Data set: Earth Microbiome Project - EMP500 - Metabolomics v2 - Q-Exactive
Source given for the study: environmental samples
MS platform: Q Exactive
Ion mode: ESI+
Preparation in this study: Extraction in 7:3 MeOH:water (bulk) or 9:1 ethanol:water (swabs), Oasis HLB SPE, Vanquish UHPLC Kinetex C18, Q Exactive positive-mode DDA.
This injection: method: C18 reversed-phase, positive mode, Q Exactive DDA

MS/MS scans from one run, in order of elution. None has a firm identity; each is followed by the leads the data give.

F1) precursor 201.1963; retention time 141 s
69.0701 6 C5H9+
71.0859 7 C5H11+
72.0810 5 C4H10N+
73.0847 6
86.0966 100 C5H12N+
96.9365 6
99.0805 9 C6H11O+
103.1231 8 C5H15N2+ (loss of C6H10O)
129.8656 6
167.0291 33
173.1291 10
176.0348 8
184.1694 28 C11H22NO+ (loss of NH3)
186.1149 19
201.1959 53 C11H25N2O+ precursor
Call: Tentatively N-(5-aminopentyl)hexanamide, CCCCCC(=O)NCCCCCN or a related isomer (C11H24N2O, [M+H]+). The candidate was generated in silico. Estimated probability 0.53.
Structure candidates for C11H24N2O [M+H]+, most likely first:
- N-(5-aminopentyl)hexanamide, CCCCCC(=O)NCCCCCN (in silico), p=53%
- something else, p=47%

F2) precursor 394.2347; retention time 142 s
71.0393 6
71.0441 5
72.0812 34 C4H10N+
86.0966 100 C5H12N+
120.0811 21 C8H10N+
136.0756 7 C8H10NO+
182.0815 7 C9H12NO3+
183.1013 6 C10H15O3+
185.1648 58 C10H21N2O+
213.1595 19 C11H21N2O2+
233.1653 6 C14H21N2O+
Call: Tentatively Leu-Val-Tyr, CC(C)CC(N)C(=O)NC(C(=O)NC(Cc1ccc(O)cc1)C(=O)O)C(C)C or a related isomer (C20H31N3O5, [M+H]+). Estimated probability 0.52.
Structure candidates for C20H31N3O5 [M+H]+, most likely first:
- Leu-Val-Tyr, CC(C)CC(N)C(=O)NC(C(=O)NC(Cc1ccc(O)cc1)C(=O)O)C(C)C, p=41%
- Ile-Val-Tyr, CCC(C)C(N)C(=O)NC(C(=O)NC(Cc1ccc(O)cc1)C(=O)O)C(C)C, p=12%
- something else, p=47%

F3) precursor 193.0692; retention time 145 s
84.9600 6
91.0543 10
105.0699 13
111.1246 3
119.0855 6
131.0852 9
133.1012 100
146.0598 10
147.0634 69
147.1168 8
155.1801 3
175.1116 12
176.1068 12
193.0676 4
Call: Likely siloxane background ion. A better scan would help confirm this. Estimated probability 0.93.

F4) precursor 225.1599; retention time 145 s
69.0452 9 C3H5N2+
98.0600 23 C5H8NO+
112.0754 5 C6H10NO+
137.0089 4
140.1071 100 C8H14NO+ (loss of C4H7NO)
147.0587 17
225.1603 64 C12H21N2O2+ precursor
Call: Ion C12H21N2O2+, likely [M+H]+ of C12H20N2O2; structure open. Estimated probability 0.87.

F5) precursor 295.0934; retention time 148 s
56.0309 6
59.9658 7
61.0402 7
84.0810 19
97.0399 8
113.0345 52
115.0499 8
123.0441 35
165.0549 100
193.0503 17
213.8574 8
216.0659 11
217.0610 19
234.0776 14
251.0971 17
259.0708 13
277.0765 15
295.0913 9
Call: By mass alone: 123.0441 C7H7O2+, 115.0499 C4H7N2O2+, 113.0345 C4H5N2O2+, 97.0399 C4H5N2O+, 84.0810 C5H10N+. Formula candidates: C13H15N2O6+ (63% of fragment height). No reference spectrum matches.

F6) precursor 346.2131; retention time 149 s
83.9944 3
84.0445 7 C4H6NO+
84.0809 4
86.0604 3
98.0600 4
122.0965 3
124.0756 43 C7H10NO+
126.0916 24 C7H12NO+
138.0914 12 C8H12NO+
148.1124 5 C10H14N+
150.0913 46 C9H12NO+
152.1071 77 C9H14NO+
161.8197 4
176.1071 100 C11H14NO+
178.1226 26 C11H16NO+
207.1462 3
221.1294 7 C12H17N2O2+
254.3123 3
261.1598 47 C15H21N2O2+ (loss of C4H7NO)
346.2134 9 C19H28N3O3+ precursor
Call: Ion formula probably C19H28N3O3+. Estimated probability 0.60.

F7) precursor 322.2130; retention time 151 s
69.0333 1
70.0656 2
72.0810 1
86.0601 1
86.0966 1
98.0602 53 C5H8NO+
124.0758 6 C7H10NO+
126.0914 2
129.1022 2
152.1071 38 C9H14NO+
166.0870 1
237.1599 64 C13H21N2O2+ (loss of C4H7NO)
240.1094 1
258.1199 5
304.1254 5
322.2127 100 C17H28N3O3+ precursor
Call: Ion C17H28N3O3+, likely [M+H]+ of C17H27N3O3; structure open. Estimated probability 0.72.

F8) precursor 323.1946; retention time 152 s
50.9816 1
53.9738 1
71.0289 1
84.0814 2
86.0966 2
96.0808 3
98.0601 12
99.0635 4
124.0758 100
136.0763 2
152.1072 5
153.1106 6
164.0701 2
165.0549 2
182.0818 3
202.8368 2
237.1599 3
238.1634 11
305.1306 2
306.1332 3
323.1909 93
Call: By mass alone: 152.1072 C9H14NO+, 124.0758 C7H10NO+, 98.0601 C5H8NO+. Formula: undetermined. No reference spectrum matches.
